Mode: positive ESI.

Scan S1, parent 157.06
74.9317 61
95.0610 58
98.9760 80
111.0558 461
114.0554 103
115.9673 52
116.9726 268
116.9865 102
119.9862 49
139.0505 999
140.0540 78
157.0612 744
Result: Fragments with one fitting formula: 139.0505 C6H7N2O2+, 114.0554 C5H8NO2+, 111.0558 C5H7N2O+, 95.0610 C5H7N2+. Retention 679 s.

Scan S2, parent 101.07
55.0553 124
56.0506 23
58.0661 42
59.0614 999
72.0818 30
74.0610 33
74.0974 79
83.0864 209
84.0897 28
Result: Fragments with one fitting formula: 59.0614 C2H7N2+, 55.0553 C4H7+. Retention 675 s.

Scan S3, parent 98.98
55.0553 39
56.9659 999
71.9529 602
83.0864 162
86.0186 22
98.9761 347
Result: Reads as inorganic or metal-containing ion. Retention 668 s.

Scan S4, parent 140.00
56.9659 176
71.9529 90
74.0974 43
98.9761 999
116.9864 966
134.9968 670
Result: Reads as inorganic or metal-containing ion. Retention 695 s.

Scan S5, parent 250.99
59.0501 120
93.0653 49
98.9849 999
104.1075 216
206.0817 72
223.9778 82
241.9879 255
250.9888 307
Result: Reads as inorganic or metal-containing ion. Retention 677 s.

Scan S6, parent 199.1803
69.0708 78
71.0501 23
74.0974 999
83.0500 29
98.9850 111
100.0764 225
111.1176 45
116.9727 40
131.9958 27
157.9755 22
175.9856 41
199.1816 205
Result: Fragments with one fitting formula: 100.0764 C5H10NO+, 74.0974 C4H12N+, 69.0708 C5H9+. Retention 692 s.

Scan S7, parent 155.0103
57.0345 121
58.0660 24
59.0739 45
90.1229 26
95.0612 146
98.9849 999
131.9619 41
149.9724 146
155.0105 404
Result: Fragments with one fitting formula: 57.0345 C3H5O+. Retention 669 s.

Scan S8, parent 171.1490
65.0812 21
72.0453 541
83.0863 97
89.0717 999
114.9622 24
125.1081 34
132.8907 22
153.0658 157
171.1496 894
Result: Fragments with one fitting formula: 89.0717 C3H9N2O+, 83.0863 C6H11+, 72.0453 C3H6NO+. Retention 676 s.

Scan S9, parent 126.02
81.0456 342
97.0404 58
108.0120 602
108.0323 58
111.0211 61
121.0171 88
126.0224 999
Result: Not annotated. Retention 689 s.

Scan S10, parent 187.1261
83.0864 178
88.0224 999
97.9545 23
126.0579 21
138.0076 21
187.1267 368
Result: Fragments with one fitting formula: 83.0864 C6H11+. Retention 694 s.

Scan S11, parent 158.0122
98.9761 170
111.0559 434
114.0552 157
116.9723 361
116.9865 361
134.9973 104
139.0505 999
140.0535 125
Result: No confident match or formula. Retention 681 s.

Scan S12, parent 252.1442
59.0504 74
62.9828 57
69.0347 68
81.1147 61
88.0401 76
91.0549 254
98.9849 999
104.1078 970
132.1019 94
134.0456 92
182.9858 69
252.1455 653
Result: Fragments with one fitting formula: 104.1078 C5H14NO+, 91.0549 C7H7+, 88.0401 C3H6NO2+, 69.0347 C4H5O+, 59.0504 C3H7O+. Retention 668 s.

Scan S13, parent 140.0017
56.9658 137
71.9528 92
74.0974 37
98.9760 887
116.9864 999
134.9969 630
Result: Reads as inorganic or metal-containing ion. Retention 674 s.

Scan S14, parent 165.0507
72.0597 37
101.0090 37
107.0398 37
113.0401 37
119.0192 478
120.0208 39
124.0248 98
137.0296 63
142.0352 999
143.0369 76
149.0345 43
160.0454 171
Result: Reads as magnesium adduct ion (MgC6H9N2O2+). Retention 672 s.

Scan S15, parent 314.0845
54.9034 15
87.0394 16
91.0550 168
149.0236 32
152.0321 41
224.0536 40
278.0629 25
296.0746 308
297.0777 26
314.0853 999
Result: Fragments with one fitting formula: 91.0550 C7H7+. Retention 695 s.

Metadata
Species: Solirubrobacter_sp
Mass spectrometer: Q Exactive
Preparation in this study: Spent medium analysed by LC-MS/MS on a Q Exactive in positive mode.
Sample: strain: URHD0082; method: Q Exactive, positive mode, LC-MS/MS; treatment: bacterial isolate incubation in plant exudates; material: spent medium
Project: Avena isolates exudates uptake
MassIVE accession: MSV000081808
